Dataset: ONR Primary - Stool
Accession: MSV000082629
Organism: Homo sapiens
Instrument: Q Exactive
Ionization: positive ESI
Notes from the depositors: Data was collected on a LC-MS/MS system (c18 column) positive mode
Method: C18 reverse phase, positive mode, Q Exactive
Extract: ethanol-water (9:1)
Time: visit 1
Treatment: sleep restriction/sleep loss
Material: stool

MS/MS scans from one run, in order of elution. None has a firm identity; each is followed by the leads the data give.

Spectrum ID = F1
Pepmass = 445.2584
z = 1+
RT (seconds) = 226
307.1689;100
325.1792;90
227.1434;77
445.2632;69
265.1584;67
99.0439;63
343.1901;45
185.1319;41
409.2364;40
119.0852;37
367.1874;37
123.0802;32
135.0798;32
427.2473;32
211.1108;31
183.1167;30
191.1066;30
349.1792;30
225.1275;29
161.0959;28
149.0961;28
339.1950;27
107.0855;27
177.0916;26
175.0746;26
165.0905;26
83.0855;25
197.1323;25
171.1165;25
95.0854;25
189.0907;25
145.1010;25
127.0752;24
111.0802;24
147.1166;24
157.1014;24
Candidate ion formulas, none certain: C26H37O6+ 0.84. Under C26H37O6+: assigned ions: 427.2473 C26H35O5+, 409.2364 C26H33O4+, 349.1792 C23H25O3+, 343.1901 C21H27O4+, 339.1950 C22H27O3+, 325.1792 C21H25O3+, 265.1584 C19H21O+, 227.1434 C16H19O+, 225.1275 C16H17O+, 211.1108 C15H15O+, 197.1323 C15H17+, 191.1066 C12H15O2+, 189.0907 C12H13O2+, 185.1319 C14H17+, 183.1167 C14H15+, 177.0916 C11H13O2+, 175.0746 C11H11O2+, 171.1165 C13H15+, 165.0905 C10H13O2+, 161.0959 C11H13O+, 157.1014 C12H13+, 149.0961 C10H13O+, 147.1166 C11H15+, 145.1010 C11H13+, 127.0752 C7H11O2+, 119.0852 C9H11+, 111.0802 C7H11O+, 107.0855 C8H11+, 99.0439 C5H7O2+, 95.0854 C7H11+, 83.0855 C6H11+. Mass differences fit H2O to 427.2473.

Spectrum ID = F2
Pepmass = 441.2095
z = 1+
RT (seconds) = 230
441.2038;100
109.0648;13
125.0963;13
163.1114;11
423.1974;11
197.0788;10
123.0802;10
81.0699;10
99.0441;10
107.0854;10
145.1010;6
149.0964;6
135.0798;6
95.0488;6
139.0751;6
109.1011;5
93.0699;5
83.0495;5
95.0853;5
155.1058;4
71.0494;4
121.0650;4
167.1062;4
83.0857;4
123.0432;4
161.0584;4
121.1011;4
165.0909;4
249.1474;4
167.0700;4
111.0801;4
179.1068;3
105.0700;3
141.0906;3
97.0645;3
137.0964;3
Candidate ion formulas, none certain: C20H34NaO9+ 0.30. By mass alone: 165.0909 C10H13O2+, 163.1114 C11H15O+, 149.0964 C10H13O+, 145.1010 C11H13+, 141.0906 C8H13O2+, 137.0964 C9H13O+, 121.0650 C8H9O+, 111.0801 C7H11O+, 109.1011 C8H13+, 109.0648 C7H9O+, 107.0854 C8H11+, 105.0700 C8H9+, 99.0441 C5H7O2+, 97.0645 C6H9O+, 95.0853 C7H11+, 95.0488 C6H7O+, 93.0699 C7H9+, 83.0857 C6H11+, 83.0495 C5H7O+, 81.0699 C6H9+, 71.0494 C4H7O+.

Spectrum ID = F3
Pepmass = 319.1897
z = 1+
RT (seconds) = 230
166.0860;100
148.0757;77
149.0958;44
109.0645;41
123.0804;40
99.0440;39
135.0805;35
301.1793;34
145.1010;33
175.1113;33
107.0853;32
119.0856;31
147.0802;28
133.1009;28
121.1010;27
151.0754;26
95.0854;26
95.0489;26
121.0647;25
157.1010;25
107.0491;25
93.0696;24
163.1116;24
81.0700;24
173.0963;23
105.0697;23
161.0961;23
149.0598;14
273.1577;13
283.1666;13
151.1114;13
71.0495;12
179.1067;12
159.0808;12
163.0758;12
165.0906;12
Mass differences fit H2O to 301.1793. By mass alone: 163.1116 C11H15O+, 157.1010 C12H13+, 151.1114 C10H15O+, 151.0754 C9H11O2+, 149.0958 C10H13O+, 145.1010 C11H13+, 133.1009 C10H13+, 121.0647 C8H9O+, 119.0856 C9H11+, 109.0645 C7H9O+, 107.0853 C8H11+, 107.0491 C7H7O+, 105.0697 C8H9+, 99.0440 C5H7O2+, 95.0854 C7H11+, 95.0489 C6H7O+, 93.0696 C7H9+, 81.0700 C6H9+, 71.0495 C4H7O+.

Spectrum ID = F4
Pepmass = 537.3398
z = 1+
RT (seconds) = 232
125.0958;100
165.0910;97 (C10H13O2+)
127.1112;86 (C8H15O+)
97.0650;81 (C6H9O+)
107.0856;78 (C8H11+)
95.0492;76 (C6H7O+)
137.0592;76 (C8H9O2+)
151.0749;68 (C9H11O2+)
167.0690;66
99.0442;63 (C5H7O2+)
139.0748;62 (C8H11O2+)
109.0646;61 (C7H9O+)
133.1004;59 (C10H13+)
121.1008;58
181.0488;57 (C9H9O4+)
95.0857;57 (C7H11+)
81.0701;55 (C6H9+)
59.0497;55 (C3H7O+)
119.0859;55 (C9H11+)
125.0598;54 (C7H9O2+)
111.0792;54
149.0964;54 (C10H13O+)
123.0803;52
135.0801;52
127.0757;51 (C7H11O2+)
71.0497;50 (C4H7O+)
145.1012;50 (C11H13+)
161.0960;50 (C11H13O+)
153.0898;48
250.2544;45
99.0795;44 (C6H11O+)
245.9478;44
101.9915;39
55.0546;37 (C4H7+)
Best ion formula, uncertain: C30H49O8+.

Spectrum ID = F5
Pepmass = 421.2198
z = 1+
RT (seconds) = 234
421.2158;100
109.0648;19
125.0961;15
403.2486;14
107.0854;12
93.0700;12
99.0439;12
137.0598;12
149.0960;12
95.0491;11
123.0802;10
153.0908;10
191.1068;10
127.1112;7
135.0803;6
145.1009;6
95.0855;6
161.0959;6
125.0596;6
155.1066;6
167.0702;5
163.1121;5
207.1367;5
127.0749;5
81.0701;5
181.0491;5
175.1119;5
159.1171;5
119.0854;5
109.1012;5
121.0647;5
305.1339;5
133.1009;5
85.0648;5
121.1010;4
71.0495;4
By mass alone: 167.0702 C9H11O3+, 163.1121 C11H15O+, 159.1171 C12H15+, 155.1066 C9H15O2+, 153.0908 C9H13O2+, 149.0960 C10H13O+, 145.1009 C11H13+, 137.0598 C8H9O2+, 133.1009 C10H13+, 127.1112 C8H15O+, 127.0749 C7H11O2+, 125.0596 C7H9O2+, 121.0647 C8H9O+, 119.0854 C9H11+, 109.1012 C8H13+, 109.0648 C7H9O+, 107.0854 C8H11+, 99.0439 C5H7O2+, 95.0855 C7H11+, 95.0491 C6H7O+, 93.0700 C7H9+, 85.0648 C5H9O+, 81.0701 C6H9+, 71.0495 C4H7O+.

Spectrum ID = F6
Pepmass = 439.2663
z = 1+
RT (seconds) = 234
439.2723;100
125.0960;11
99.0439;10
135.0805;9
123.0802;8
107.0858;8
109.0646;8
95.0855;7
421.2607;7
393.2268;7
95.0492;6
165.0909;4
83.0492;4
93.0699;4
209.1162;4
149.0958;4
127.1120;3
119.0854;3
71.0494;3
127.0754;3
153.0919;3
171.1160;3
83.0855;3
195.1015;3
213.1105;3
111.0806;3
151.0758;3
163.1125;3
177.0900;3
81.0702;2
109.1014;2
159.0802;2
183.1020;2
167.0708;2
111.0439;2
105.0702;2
By mass alone: 165.0909 C10H13O2+, 149.0958 C10H13O+, 127.1120 C8H15O+, 127.0754 C7H11O2+, 119.0854 C9H11+, 111.0806 C7H11O+, 111.0439 C6H7O2+, 109.1014 C8H13+, 109.0646 C7H9O+, 107.0858 C8H11+, 105.0702 C8H9+, 99.0439 C5H7O2+, 95.0855 C7H11+, 95.0492 C6H7O+, 93.0699 C7H9+, 83.0855 C6H11+, 83.0492 C5H7O+, 81.0702 C6H9+, 71.0494 C4H7O+.

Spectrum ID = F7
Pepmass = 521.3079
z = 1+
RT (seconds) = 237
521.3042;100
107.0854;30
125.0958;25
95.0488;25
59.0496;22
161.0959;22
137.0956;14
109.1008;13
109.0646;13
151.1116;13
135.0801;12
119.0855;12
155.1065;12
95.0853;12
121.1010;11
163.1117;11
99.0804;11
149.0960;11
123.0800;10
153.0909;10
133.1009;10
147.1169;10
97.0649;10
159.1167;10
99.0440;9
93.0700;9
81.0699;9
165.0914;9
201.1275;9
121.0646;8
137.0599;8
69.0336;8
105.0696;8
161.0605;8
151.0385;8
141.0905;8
Candidate ion formulas, none certain: C27H46NaO8+ 0.22. By mass alone: 165.0914 C10H13O2+, 163.1117 C11H15O+, 159.1167 C12H15+, 155.1065 C9H15O2+, 153.0909 C9H13O2+, 151.1116 C10H15O+, 151.0385 C8H7O3+, 149.0960 C10H13O+, 147.1169 C11H15+, 141.0905 C8H13O2+, 137.0956 C9H13O+, 137.0599 C8H9O2+, 133.1009 C10H13+, 121.0646 C8H9O+, 119.0855 C9H11+, 109.1008 C8H13+, 109.0646 C7H9O+, 107.0854 C8H11+, 105.0696 C8H9+, 99.0804 C6H11O+, 99.0440 C5H7O2+, 97.0649 C6H9O+, 95.0853 C7H11+, 95.0488 C6H7O+, 93.0700 C7H9+, 81.0699 C6H9+, 69.0336 C4H5O+, 59.0496 C3H7O+.

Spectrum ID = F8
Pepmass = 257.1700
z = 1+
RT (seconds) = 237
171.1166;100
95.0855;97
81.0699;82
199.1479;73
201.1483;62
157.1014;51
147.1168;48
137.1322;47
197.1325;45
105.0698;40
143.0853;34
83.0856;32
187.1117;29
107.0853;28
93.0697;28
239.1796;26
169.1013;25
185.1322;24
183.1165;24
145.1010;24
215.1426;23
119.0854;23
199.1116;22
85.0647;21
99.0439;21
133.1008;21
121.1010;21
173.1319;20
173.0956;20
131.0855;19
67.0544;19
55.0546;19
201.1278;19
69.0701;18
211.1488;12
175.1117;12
By mass alone: 107.0853 C8H11+, 95.0855 C7H11+, 93.0697 C7H9+, 85.0647 C5H9O+, 83.0856 C6H11+, 81.0699 C6H9+, 69.0701 C5H9+, 67.0544 C5H7+, 55.0546 C4H7+.

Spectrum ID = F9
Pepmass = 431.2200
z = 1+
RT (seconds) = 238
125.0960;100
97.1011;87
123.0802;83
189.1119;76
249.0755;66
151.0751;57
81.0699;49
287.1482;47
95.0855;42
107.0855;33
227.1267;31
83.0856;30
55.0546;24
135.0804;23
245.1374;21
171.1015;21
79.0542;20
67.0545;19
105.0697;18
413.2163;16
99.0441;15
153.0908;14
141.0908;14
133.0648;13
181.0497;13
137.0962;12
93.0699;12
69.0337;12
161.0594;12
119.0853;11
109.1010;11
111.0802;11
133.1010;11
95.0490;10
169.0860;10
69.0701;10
Candidate ion formulas, none certain: C20H35N2O6S+ 0.19. By mass alone: 171.1015 C9H15O3+, 169.0860 C9H13O3+, 141.0908 C8H13O2+, 137.0962 C9H13O+, 133.1010 C10H13+, 119.0853 C9H11+, 111.0802 C7H11O+, 109.1010 C8H13+, 107.0855 C8H11+, 105.0697 C8H9+, 99.0441 C5H7O2+, 97.1011 C7H13+, 95.0855 C7H11+, 95.0490 C6H7O+, 93.0699 C7H9+, 83.0856 C6H11+, 81.0699 C6H9+, 79.0542 C6H7+, 69.0701 C5H9+, 69.0337 C4H5O+, 67.0545 C5H7+, 55.0546 C4H7+.

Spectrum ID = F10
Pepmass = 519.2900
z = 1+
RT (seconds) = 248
519.2940;100 (precursor)
123.0802;34
95.0855;28 (C7H11+)
125.0960;28
149.0959;27 (C10H13O+)
107.0854;24 (C8H11+)
109.0648;23 (C7H9O+)
161.0962;22 (C11H13O+)
93.0699;21 (C7H9+)
137.0960;14 (C9H13O+)
97.0646;13 (C6H9O+)
71.0494;13 (C4H7O+)
135.0803;13
81.0698;12 (C6H9+)
151.0757;12 (C9H11O2+)
153.0913;12 (C9H13O2+)
179.1063;11 (C11H15O2+)
133.1010;11 (C10H13+)
95.0493;11 (C6H7O+)
163.1116;10 (C11H15O+)
137.0593;10 (C8H9O2+)
105.0699;10 (C8H9+)
121.0646;10 (C8H9O+)
183.1011;10 (C10H15O3+)
151.1121;10 (C10H15O+)
83.0490;10 (C5H7O+)
125.0596;10 (C7H9O2+)
127.1117;9 (C8H15O+)
167.0704;9 (C9H11O3+)
165.0911;9 (C10H13O2+)
163.0755;9 (C10H11O2+)
119.0855;9 (C9H11+)
99.0440;8 (C5H7O2+)
121.1018;8
207.1374;8 (C13H19O2+)
111.0800;8 (C7H11O+)
C27H44NaO8+; most likely C27H44O8 as [M+Na]+. No structure assigned.
Ranked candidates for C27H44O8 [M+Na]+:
- muristerone a, CC(C)CCC(O)C(C)(O)C1CCC2(O)C3=CC(=O)C4(O)CC(O)C(O)CC4(C)C3C(O)CC12C (7%)
- CC(C)(O)CCC(O)C(C)(O)C1CCC2(O)C3=CC(=O)C4(O)CC(O)C(O)CC4(C)C3CCC12C (6%)
- Turkesterone, CC(C)(O)CCC(O)C(C)(O)C1CCC2(O)C3=CC(=O)C4CC(O)C(O)CC4(C)C3C(O)CC12C (6%)
- other (81%)

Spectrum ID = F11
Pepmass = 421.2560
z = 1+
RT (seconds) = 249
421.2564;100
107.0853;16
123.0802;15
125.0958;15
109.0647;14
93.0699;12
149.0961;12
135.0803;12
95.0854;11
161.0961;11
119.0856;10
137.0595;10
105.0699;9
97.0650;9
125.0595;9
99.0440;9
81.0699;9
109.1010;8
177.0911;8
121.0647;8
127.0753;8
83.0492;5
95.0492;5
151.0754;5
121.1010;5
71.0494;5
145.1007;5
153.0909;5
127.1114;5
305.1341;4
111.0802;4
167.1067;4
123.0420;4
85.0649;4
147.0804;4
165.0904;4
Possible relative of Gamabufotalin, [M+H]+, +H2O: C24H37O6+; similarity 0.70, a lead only. By mass alone: 167.1067 C10H15O2+, 153.0909 C9H13O2+, 151.0754 C9H11O2+, 149.0961 C10H13O+, 145.1007 C11H13+, 127.1114 C8H15O+, 127.0753 C7H11O2+, 125.0595 C7H9O2+, 121.0647 C8H9O+, 119.0856 C9H11+, 111.0802 C7H11O+, 109.1010 C8H13+, 109.0647 C7H9O+, 107.0853 C8H11+, 105.0699 C8H9+, 99.0440 C5H7O2+, 97.0650 C6H9O+, 95.0854 C7H11+, 95.0492 C6H7O+, 93.0699 C7H9+, 85.0649 C5H9O+, 83.0492 C5H7O+, 81.0699 C6H9+, 71.0494 C4H7O+.

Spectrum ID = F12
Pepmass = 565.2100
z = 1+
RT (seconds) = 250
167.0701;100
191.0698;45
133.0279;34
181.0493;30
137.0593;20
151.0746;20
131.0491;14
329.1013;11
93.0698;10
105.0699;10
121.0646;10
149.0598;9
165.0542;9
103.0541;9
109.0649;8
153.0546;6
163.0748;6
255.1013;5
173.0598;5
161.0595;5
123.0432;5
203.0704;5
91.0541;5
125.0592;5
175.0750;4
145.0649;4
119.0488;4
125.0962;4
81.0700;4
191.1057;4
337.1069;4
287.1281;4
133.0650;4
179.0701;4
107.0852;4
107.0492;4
Candidate ion formulas, none certain: C18H38N4O14P+ 0.12; C28H37O10S+ 0.09; C29H33N4O6S+ 0.08. By mass alone: 153.0546 C8H9O3+, 121.0646 C8H9O+, 109.0649 C7H9O+, 105.0699 C8H9+, 103.0541 C8H7+, 93.0698 C7H9+.

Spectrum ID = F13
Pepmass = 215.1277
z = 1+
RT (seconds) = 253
95.0854;100 (C7H11+ (C4H8O4 lost))
215.1269;12 (precursor)
157.1011;12
159.1015;11 (C8H15O3+ (C3H4O lost))
197.1320;10
145.1015;8
57.0340;8 (C3H5O+ (C8H14O3 lost))
67.0545;8 (C5H7+ (C6H12O4 lost))
173.0958;8
159.1167;7
159.0811;6
173.1319;6
123.0804;6
131.0855;5 (C10H11+ (CH8O4 lost))
93.0698;5 (C7H9+ (C4H10O4 lost))
81.0700;5 (C6H9+ (C5H10O4 lost))
187.0751;4
105.0698;4 (C8H9+ (C3H10O4 lost))
171.1164;4
187.1115;4
155.0854;4
141.0910;4
97.0647;4
96.0886;3
169.1014;3
107.0853;3
133.1009;3
187.1483;3
69.0701;3
C11H19O4+; most likely C11H18O4 as [M+H]+. No structure assigned.

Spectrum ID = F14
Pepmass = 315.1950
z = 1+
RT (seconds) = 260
315.1948;100 (precursor)
283.0959;82
93.0698;54 (C7H9+)
149.0963;52 (C10H13O+ (C10H14O2 lost))
121.1008;51
81.0700;48 (C6H9+)
135.0804;41
99.0439;39 (C5H7O2+)
171.1168;38 (C13H15+ (C7H12O3 lost))
255.1019;37
121.0648;37 (C8H9O+ (C12H18O2 lost))
107.0853;37 (C8H11+)
145.1012;37 (C11H13+ (C9H14O3 lost))
187.1112;36 (C13H15O+ (C7H12O2 lost))
105.0698;35 (C8H9+)
297.1842;32 (C20H25O2+ (H2O lost))
95.0855;31 (C7H11+)
119.0853;30 (C9H11+ (C11H16O3 lost))
85.0646;30 (C5H9O+)
159.0809;30 (C11H11O+ (C9H16O2 lost))
223.0753;30
161.0959;30 (C11H13O+ (C9H14O2 lost))
159.1169;30 (C12H15+ (C8H12O3 lost))
137.0594;29 (C8H9O2+ (C12H18O lost))
109.0647;27 (C7H9O+)
265.0856;26
167.1067;18 (C10H15O2+ (C10H12O lost))
175.1116;17 (C12H15O+ (C8H12O2 lost))
173.0964;17 (C12H13O+ (C8H14O2 lost))
95.0493;17 (C6H7O+)
131.0854;16 (C10H11+ (C10H16O3 lost))
111.0804;16 (C7H11O+)
161.0593;16 (C10H9O2+ (C10H18O lost))
143.0853;15 (C11H11+ (C9H16O3 lost))
91.0540;15 (C7H7+)
163.1111;15 (C11H15O+ (C9H12O2 lost))
C20H27O3+; most likely C20H26O3 as [M+H]+. No structure assigned.
Ranked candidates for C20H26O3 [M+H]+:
- 4-Oxoretinoic acid, CC(C=CC1=C(C)C(=O)CCC1(C)C)=CC=CC(C)=CC(=O)O (17%)
- 4-Oxo-13-cis-retinoate, CC(C=CC1=C(C)CCC(=O)C1(C)C)=CC=CC(C)=CC(=O)O (4%)
- DACP analog of retinoic acid, CC(=O)C1=C(C=CC(C)=CC=CC(C)=CC(=O)O)C(C)(C)CC1 (3%)
- other (76%)

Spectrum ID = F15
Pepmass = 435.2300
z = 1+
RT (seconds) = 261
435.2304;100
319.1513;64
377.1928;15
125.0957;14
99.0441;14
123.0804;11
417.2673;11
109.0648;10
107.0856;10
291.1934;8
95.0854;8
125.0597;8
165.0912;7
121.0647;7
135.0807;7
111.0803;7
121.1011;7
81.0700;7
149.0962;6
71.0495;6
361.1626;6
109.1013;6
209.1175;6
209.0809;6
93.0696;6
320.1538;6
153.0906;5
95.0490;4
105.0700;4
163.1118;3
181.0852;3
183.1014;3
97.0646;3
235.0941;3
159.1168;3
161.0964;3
Candidate ion formulas, none certain: C23H35N2O4S+ 0.25. By mass alone: 165.0912 C10H13O2+, 163.1118 C11H15O+, 159.1168 C12H15+, 149.0962 C10H13O+, 125.0597 C7H9O2+, 121.0647 C8H9O+, 111.0803 C7H11O+, 109.1013 C8H13+, 109.0648 C7H9O+, 107.0856 C8H11+, 105.0700 C8H9+, 99.0441 C5H7O2+, 97.0646 C6H9O+, 95.0854 C7H11+, 95.0490 C6H7O+, 93.0696 C7H9+, 81.0700 C6H9+, 71.0495 C4H7O+.
